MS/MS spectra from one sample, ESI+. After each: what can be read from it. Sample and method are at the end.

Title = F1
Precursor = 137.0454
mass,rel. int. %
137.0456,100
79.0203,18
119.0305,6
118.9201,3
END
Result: Likely formula C5H4N4O ([M+H]+, ion C5H5N4O+). Retention time: 0.7 min.

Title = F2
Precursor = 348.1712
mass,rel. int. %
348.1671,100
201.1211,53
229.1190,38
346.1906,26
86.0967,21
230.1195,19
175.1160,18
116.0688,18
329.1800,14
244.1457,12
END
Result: Low-mass fragments fit 86.0967 C5H12N+. Commonly read as 86.0967 (leucine or isoleucine immonium), though other structures fit. Retention time: 1.7 min.

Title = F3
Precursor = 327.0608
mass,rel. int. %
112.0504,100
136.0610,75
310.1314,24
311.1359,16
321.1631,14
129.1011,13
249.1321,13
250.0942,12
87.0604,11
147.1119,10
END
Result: Low-mass fragments fit 147.1119 C6H15N2O2+. Retention time: 1.6 min.

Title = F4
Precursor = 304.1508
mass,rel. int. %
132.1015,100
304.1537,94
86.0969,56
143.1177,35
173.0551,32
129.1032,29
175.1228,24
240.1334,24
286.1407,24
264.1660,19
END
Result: Candidate ion formulas, none certain: C12H22N3O6+ (63% of fragment height). If right, neutral C12H21N3O6, [M+H]+. Under C12H22N3O6+: fragment formulas: 286.1407 C12H20N3O5+, 240.1334 C11H18N3O3+, 175.1228 C11H15N2+, 173.0551 C6H9N2O4+, 143.1177 C7H15N2O+, 132.1015 C6H14NO2+, 129.1032 C6H13N2O+, 86.0969 C5H12N+. Precursor loses H2O to 286.1407, CH2O2 + H2O to 240.1334. Retention time: 1.7 min.

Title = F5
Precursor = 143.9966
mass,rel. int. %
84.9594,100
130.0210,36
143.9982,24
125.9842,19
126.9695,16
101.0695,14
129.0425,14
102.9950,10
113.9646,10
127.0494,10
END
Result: Precursor loses NH3 to 126.9695. Retention time: 0.5 min.

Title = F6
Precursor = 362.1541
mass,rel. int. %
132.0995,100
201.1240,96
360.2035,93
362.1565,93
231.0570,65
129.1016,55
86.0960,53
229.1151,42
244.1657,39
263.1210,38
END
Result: Best ion formula, uncertain: C14H24N3O8+. A better scan would help confirm this. (p = 0.76). Retention time: 1.7 min.
Annotated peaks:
86.0960 = C5H12N+
129.1016 = C6H13N2O+
201.1240 = C9H17N2O3+ (C5H7NO5 lost)
244.1657 = C11H22N3O3+ (C3H2O5 lost)
263.1210 = C10H19N2O6+ (C4H5NO2 lost)
362.1565 = precursor

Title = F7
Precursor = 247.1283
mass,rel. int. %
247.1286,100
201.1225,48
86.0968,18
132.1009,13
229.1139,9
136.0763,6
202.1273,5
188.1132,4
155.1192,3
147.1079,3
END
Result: Likely formula C10H18N2O5 ([M+H]+, ion C10H19N2O5+). A better scan would help confirm this. (p = 0.71). Retention time: 1.7 min.
Candidates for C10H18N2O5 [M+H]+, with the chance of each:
0.16 Asp-Ile, CCC(C)C(NC(=O)C(N)CC(=O)O)C(=O)O
0.05 aspartylleucine, CC(C)CC(NC(=O)C(N)CC(=O)O)C(=O)O
0.04 beta-Aspartylleucine, CC(C)CC(NC(=O)CC(N)C(=O)O)C(=O)O
0.03 beta-Asp-Ile, CCC(C)C(NC(=O)CC(N)C(=O)O)C(=O)O
0.72 not listed
Annotated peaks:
86.0968 = C5H12N+ (C5H7NO5 lost)
132.1009 = C6H14NO2+ (C4H5NO3 lost)
136.0763 = C8H10NO+ (C2H9NO4 lost)
201.1225 = C9H17N2O3+ (CH2O2 lost)
247.1286 = precursor

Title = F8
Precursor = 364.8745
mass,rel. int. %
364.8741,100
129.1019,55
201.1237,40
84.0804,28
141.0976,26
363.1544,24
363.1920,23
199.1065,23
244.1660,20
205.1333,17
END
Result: Low-mass fragments fit 84.0804 C5H10N+. Commonly read as 84.0804 (lysine or pipecolate immonium), though other structures fit. Retention time: 1.7 min.

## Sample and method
Source: Mus musculus
Instrument: maXis
Dataset: CalTech murine model autism study
MassIVE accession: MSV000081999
